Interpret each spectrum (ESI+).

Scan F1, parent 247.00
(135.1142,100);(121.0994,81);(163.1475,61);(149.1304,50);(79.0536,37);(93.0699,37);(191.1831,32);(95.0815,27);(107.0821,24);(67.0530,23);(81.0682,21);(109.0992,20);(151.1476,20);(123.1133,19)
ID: Likely inorganic or metal-containing ion. A better scan would help confirm this. Retention 15.6 min.

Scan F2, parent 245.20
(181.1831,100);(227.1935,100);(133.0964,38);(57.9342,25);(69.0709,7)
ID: Likely inorganic or metal-containing ion. A better scan would help confirm this. Retention 15.6 min.

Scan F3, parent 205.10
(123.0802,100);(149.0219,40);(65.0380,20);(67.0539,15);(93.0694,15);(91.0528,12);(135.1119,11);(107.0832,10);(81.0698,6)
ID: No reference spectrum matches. No formula scored well. By mass alone: 81.0698 C6H9+, 67.0539 C5H7+. Retention 15.6 min.

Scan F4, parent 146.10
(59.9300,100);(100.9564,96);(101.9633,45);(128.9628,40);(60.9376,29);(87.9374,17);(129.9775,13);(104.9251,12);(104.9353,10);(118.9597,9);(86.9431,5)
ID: Likely inorganic or metal-containing ion. Retention 15.6 min.

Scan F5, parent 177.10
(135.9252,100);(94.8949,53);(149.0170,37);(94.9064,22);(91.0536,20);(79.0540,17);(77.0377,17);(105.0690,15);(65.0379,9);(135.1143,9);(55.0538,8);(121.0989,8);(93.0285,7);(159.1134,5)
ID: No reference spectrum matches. No formula scored well. By mass alone: 79.0540 C6H7+, 55.0538 C4H7+. Retention 15.5 min.

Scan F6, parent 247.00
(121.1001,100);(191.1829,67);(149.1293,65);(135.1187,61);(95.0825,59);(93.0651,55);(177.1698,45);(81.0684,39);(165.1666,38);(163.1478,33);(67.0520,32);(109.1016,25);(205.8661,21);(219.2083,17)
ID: Likely inorganic or metal-containing ion. A better scan would help confirm this. Retention 15.6 min.

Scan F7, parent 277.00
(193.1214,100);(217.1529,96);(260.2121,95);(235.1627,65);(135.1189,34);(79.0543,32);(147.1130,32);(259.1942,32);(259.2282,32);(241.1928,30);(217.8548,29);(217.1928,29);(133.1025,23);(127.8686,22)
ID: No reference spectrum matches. No formula scored well. By mass alone: 79.0543 C6H7+. Retention 15.6 min.

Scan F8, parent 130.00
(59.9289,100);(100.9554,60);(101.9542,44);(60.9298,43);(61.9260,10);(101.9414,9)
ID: Likely inorganic or metal-containing ion. Retention 15.6 min.

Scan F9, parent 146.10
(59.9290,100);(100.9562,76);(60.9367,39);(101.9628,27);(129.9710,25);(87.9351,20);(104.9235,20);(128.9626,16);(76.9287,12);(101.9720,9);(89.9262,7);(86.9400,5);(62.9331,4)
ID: Likely inorganic or metal-containing ion. Retention 15.5 min.

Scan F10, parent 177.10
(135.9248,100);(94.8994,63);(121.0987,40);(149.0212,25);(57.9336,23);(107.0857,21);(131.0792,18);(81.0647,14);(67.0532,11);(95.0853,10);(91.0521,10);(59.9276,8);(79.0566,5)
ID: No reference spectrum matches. No formula scored well. By mass alone: 107.0857 C8H11+, 95.0853 C7H11+. Retention 15.6 min.

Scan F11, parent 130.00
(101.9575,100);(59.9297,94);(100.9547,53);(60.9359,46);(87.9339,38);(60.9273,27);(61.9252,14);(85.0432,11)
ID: Likely inorganic or metal-containing ion. Retention 15.6 min.

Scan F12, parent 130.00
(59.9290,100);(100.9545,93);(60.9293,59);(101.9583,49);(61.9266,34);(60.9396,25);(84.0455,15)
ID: Likely inorganic or metal-containing ion. Retention 15.6 min.

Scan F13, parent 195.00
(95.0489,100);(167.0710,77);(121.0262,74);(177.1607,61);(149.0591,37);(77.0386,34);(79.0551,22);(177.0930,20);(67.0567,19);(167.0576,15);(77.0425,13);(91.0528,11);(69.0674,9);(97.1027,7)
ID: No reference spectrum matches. No formula scored well. Retention 15.6 min.

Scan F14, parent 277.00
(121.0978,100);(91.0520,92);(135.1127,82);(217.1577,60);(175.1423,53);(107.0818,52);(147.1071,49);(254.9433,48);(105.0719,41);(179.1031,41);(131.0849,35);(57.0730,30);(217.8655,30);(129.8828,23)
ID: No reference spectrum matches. No formula scored well. Retention 15.6 min.

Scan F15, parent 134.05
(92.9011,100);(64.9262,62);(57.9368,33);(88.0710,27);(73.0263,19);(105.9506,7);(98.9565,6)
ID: Likely inorganic or metal-containing ion. A better scan would help confirm this. Retention 15.6 min.

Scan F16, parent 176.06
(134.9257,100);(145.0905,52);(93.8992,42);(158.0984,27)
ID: Likely inorganic or metal-containing ion. A better scan would help confirm this. Retention 15.6 min.

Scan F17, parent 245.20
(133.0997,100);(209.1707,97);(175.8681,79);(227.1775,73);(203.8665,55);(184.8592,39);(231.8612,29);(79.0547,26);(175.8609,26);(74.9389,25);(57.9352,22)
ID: Likely inorganic or metal-containing ion. A better scan would help confirm this. Retention 15.6 min.

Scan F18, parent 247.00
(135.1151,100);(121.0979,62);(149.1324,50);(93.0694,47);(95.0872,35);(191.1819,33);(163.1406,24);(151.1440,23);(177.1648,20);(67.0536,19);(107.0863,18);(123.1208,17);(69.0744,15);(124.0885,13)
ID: Likely inorganic or metal-containing ion. A better scan would help confirm this. Retention 15.6 min.

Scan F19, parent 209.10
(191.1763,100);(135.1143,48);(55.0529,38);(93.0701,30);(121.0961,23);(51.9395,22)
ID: Likely inorganic or metal-containing ion. A better scan would help confirm this. Retention 15.6 min.

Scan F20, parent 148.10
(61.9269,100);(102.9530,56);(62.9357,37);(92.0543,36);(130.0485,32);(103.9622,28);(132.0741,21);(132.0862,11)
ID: Likely inorganic or metal-containing ion. Retention 15.6 min.

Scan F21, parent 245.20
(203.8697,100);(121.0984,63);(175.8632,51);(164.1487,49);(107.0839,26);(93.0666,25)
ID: Likely inorganic or metal-containing ion. A better scan would help confirm this. Retention 15.6 min.

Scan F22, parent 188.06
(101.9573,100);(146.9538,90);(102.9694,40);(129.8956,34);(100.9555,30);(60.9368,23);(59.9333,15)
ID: Likely inorganic or metal-containing ion. Retention 15.6 min.

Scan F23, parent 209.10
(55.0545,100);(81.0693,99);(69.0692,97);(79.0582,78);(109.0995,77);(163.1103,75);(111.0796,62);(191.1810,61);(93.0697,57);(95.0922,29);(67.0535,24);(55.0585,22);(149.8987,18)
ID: Likely inorganic or metal-containing ion. A better scan would help confirm this. Retention 15.6 min.

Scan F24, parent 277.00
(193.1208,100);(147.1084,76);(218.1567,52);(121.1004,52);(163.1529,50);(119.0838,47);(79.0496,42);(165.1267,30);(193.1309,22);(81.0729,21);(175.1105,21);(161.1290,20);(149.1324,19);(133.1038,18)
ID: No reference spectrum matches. No formula scored well. Retention 15.6 min.

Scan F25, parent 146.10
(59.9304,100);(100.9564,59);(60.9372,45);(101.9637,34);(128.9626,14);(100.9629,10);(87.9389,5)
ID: Likely inorganic or metal-containing ion. Retention 15.6 min.

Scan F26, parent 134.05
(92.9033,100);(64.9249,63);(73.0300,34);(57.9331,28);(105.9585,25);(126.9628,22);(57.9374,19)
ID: Likely inorganic or metal-containing ion. Retention 15.6 min.

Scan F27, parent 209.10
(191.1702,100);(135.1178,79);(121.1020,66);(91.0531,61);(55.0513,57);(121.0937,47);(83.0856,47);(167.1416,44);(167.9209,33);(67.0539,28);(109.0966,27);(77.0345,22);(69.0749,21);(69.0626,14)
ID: Likely inorganic or metal-containing ion. A better scan would help confirm this. Retention 15.6 min.

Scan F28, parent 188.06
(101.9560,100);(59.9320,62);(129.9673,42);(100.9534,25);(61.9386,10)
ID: Likely inorganic or metal-containing ion. A better scan would help confirm this. Retention 15.6 min.

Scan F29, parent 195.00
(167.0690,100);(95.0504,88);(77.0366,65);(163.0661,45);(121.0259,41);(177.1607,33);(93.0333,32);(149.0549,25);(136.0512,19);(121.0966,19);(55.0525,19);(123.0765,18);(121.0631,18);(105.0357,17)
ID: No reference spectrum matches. No formula scored well. Retention 15.6 min.

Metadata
Species: Mus musculus
Mass spectrometer: ABI Sciex 5600 TripleTOF
Preparation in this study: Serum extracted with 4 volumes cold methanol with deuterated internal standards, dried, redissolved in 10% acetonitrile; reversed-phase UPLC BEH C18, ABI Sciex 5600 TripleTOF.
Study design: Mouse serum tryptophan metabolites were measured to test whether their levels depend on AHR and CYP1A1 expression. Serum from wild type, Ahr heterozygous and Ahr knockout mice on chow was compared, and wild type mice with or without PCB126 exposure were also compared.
Genotype: wild type
Material: serum
Treatment: untreated control
Run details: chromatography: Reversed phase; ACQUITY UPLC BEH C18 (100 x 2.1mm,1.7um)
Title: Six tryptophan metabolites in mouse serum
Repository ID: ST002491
